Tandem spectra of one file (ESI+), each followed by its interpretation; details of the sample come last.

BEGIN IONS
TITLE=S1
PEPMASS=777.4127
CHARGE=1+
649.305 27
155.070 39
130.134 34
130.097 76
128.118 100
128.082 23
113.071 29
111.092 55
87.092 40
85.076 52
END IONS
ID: Fragments with one fitting formula: 130.134 C6H16N3+, 113.071 C5H9N2O+, 111.092 C6H11N2+, 87.092 C4H11N2+, 85.076 C4H9N2+. RT 294 s.

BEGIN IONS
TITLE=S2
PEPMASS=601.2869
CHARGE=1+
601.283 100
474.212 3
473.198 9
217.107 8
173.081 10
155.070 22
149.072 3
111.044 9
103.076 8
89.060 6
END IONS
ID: Fragments with one fitting formula: 89.060 C4H9O2+. Often a marker: 89.060 (polyethylene glycol unit); isomers are possible. RT 307 s.

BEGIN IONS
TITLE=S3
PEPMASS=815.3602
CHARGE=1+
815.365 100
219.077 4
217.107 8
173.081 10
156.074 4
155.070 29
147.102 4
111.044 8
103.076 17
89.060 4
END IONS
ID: Fragments with one fitting formula: 89.060 C4H9O2+. Often a marker: 89.060 (polyethylene glycol unit); isomers are possible. RT 363 s.

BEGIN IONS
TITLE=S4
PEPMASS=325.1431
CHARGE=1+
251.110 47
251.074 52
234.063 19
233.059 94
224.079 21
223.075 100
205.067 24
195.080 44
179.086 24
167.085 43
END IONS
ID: Precursor loses C6H10O4 to 179.086. RT 377 s.

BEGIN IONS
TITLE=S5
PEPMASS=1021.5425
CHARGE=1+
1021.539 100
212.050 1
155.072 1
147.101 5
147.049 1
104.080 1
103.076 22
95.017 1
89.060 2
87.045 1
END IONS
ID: Fragments with one fitting formula: 89.060 C4H9O2+, 87.045 C4H7O2+. RT 473 s.

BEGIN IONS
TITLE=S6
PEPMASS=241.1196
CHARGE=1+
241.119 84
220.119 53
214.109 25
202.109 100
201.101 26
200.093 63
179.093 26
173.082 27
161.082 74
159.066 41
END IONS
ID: Precursor loses HCN to 214.109. Formula candidates: C11H17N2O4+ (64% of fragment height). RT 640 s.

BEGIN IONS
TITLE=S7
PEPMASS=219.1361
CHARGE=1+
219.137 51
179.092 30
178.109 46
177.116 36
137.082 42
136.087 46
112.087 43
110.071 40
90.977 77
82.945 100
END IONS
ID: Composition C10H15N6+; not identified further. A better scan would help confirm this. Confidence 0.92. RT 649 s.
Peak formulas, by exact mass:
- 110.071: C5H8N3+ (C5H7N3 lost)
- 112.087: C5H10N3+ (C5H5N3 lost)
- 136.087: C7H10N3+ (C3H5N3 lost)
- 137.082: C6H9N4+ (C4H6N2 lost)
- 178.109: C8H12N5+ (C2H3N lost)
- 219.137: precursor

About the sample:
Organism: Homo sapiens
MS platform: Q Exactive
Preparation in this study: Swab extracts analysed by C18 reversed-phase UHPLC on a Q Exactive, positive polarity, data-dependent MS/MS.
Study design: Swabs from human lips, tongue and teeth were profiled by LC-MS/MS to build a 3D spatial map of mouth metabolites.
Sample metadata: material: mouth swab; method: C18 RP-UHPLC, Q Exactive, positive mode
Project: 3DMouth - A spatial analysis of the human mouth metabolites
